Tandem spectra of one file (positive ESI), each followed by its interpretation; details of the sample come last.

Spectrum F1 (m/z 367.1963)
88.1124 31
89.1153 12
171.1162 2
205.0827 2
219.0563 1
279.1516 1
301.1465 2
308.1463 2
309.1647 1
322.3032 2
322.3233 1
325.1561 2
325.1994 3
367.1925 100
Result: By mass alone: 171.1162 C13H15+, 88.1124 C5H14N+. No confident formula. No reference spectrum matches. Retention time: 1.7 min.

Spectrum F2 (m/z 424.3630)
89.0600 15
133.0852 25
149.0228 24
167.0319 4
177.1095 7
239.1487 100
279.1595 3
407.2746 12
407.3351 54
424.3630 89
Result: Tentatively Laureth-5, CCCCCCCCCCCCOCCOCCOCCOCCOCCO or a related isomer (C22H46O6, [M+NH4]+). Confidence 0.67. Retention time: 1.7 min.
Peaks:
  424.3630: C22H50NO6+ (precursor)
  407.3351: C22H47O6+ (NH3 lost)
  239.1487: C10H23O6+
Ranked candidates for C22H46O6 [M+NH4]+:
  Laureth-5, CCCCCCCCCCCCOCCOCCOCCOCCOCCO: 0.67
  CCCCCCC(C)CCCCOCCOCCOCCOCCOCCO: 0.05
  CCCCCCCCCC(C)COCCOCCOCCOCCOCCO: 0.04
  CCCCCCCCCCC(C)OCCOCCOCCOCCOCCO: 0.04
  none of these: 0.20

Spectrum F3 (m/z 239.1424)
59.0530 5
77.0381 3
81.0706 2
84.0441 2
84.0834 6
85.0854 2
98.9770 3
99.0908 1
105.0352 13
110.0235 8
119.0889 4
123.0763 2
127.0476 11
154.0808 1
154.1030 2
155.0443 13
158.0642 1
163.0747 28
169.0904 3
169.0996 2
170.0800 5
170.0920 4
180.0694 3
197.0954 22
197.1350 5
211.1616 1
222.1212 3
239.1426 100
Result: Precursor loses C3H6 to 197.0954. By mass alone: 81.0706 C6H9+, 77.0381 C6H5+. No confident formula. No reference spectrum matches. Retention time: 1.8 min.

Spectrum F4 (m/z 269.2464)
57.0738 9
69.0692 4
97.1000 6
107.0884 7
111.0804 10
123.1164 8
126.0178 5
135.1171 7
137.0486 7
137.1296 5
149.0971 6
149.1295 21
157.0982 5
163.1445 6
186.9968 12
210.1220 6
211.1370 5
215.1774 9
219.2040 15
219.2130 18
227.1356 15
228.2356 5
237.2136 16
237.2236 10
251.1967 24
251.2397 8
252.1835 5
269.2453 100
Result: By mass alone: 123.1164 C9H15+, 69.0692 C5H9+. No confident formula. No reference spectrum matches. Retention time: 1.8 min.

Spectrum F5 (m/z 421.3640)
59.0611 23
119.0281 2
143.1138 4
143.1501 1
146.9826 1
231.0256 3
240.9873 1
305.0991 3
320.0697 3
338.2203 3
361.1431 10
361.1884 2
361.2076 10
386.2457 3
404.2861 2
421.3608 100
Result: Composition C22H49N2O5+; not identified further. This ion alone may not settle the call. Retention time: 1.8 min.

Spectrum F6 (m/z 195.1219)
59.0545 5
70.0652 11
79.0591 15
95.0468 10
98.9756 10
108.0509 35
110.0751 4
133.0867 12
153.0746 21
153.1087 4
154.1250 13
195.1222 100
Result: Precursor loses C3H6 to 153.0746. By mass alone: 133.0867 C6H13O3+, 70.0652 C4H8N+. Often a marker: 133.0867 (polyethylene glycol unit), 70.0652 (proline immonium); isomers are possible. No confident formula. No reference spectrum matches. Retention time: 1.8 min.

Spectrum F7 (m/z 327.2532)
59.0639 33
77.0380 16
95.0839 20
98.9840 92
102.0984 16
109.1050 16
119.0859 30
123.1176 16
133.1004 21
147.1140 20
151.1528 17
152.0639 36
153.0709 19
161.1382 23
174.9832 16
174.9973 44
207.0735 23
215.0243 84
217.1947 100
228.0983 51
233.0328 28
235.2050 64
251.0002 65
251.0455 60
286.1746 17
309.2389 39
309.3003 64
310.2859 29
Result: Composition C19H35O4+; not identified further. Retention time: 1.8 min.

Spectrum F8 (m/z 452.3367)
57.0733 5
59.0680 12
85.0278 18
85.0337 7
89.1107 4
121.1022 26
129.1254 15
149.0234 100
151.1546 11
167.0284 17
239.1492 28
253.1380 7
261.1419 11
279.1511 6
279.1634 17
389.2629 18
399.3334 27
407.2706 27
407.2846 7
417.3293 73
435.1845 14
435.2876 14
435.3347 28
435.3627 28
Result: Ion formula probably C26H46NO5+. Retention time: 1.8 min.

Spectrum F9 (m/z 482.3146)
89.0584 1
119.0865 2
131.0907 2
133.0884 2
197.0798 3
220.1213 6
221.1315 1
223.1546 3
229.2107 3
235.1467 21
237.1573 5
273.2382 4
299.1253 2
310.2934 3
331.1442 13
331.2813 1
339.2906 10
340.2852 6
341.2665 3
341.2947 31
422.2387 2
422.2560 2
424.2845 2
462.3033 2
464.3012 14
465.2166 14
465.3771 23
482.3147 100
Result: Probably LPE 18:1, C23H46NO7P, as [M+H]+. The selected precursor is its M+2 isotope peak. Confidence 0.81. Retention time: 1.8 min.

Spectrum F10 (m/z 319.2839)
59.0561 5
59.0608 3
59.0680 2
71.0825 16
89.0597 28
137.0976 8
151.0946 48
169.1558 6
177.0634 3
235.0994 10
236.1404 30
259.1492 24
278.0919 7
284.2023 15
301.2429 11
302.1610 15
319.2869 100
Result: Ion formula probably C18H39O4+. This ion alone may not settle the call. Retention time: 1.9 min.

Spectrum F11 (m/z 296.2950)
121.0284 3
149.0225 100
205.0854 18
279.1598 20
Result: Composition C19H38NO+; not identified further. This ion alone may not settle the call. Some main peaks are unassigned, so the spectrum may be mixed. Retention time: 1.9 min.

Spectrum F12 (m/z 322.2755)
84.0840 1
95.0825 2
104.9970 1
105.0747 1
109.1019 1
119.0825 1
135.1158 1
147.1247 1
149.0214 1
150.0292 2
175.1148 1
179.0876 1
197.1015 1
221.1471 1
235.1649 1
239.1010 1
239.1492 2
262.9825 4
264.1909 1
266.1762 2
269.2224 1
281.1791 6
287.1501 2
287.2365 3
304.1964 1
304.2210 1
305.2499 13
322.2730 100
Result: Ion formula probably C20H36NO2+. This scan alone may not settle the call. Retention time: 1.9 min.

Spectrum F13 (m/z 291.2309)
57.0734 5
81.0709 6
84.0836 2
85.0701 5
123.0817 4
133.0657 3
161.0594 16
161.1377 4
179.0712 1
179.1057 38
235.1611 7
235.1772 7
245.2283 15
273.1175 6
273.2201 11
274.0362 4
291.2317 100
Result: Ion formula probably C19H31O2+. Retention time: 2.0 min.

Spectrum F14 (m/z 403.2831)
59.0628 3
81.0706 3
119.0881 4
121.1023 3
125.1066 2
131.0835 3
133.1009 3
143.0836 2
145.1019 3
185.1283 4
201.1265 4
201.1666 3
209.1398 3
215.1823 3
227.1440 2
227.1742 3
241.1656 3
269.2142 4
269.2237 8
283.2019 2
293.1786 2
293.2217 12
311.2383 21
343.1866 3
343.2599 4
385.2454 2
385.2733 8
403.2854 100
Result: Ion formula probably C25H39O4+. Retention time: 2.0 min.

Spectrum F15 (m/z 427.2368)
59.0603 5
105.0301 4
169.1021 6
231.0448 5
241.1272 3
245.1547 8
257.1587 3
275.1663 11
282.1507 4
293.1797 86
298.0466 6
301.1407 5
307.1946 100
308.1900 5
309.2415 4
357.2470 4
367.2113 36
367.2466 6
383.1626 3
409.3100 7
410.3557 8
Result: By mass alone: 169.1021 C13H13+, 59.0603 C2H7N2+. No confident formula. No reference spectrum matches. Retention time: 2.0 min.

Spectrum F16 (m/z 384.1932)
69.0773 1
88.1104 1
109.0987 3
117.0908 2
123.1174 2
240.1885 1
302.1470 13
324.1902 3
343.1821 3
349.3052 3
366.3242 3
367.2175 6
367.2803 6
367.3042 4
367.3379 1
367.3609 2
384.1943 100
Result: Composition C24H27NNaO2+; not identified further. This ion alone may not settle the call. Retention time: 2.1 min.

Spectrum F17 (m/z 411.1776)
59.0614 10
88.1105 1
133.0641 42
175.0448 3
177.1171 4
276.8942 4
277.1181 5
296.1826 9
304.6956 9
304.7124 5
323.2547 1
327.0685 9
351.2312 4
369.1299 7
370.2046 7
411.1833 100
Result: Precursor loses C3H6 to 369.1299. By mass alone: 59.0614 C2H7N2+. No confident formula. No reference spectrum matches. Retention time: 2.2 min.

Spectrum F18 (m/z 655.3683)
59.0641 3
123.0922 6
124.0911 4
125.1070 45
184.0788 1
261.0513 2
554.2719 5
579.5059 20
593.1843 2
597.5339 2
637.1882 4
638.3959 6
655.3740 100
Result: By mass alone: 125.1070 C7H13N2+, 123.0922 C7H11N2+. No confident formula. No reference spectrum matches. Retention time: 2.2 min.

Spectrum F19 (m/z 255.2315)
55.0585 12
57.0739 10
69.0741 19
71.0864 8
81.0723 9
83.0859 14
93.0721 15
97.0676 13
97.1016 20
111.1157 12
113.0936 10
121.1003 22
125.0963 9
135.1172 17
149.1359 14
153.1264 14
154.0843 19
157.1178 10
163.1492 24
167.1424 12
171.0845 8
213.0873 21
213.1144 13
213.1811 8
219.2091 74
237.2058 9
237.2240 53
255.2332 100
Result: Composition C16H31O2+; not identified further. Retention time: 2.2 min.

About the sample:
Sample origin: Homo sapiens
This injection: medium: delipidated serum DMEM; material: HuH-7_Lok liver cell line cells; strain: HuH-7_Lok; treatment: BSA-oleate; dose: 200 µM oleate for 24 h; genotype: PNPLA3 knockdown (shRNA)
Dataset: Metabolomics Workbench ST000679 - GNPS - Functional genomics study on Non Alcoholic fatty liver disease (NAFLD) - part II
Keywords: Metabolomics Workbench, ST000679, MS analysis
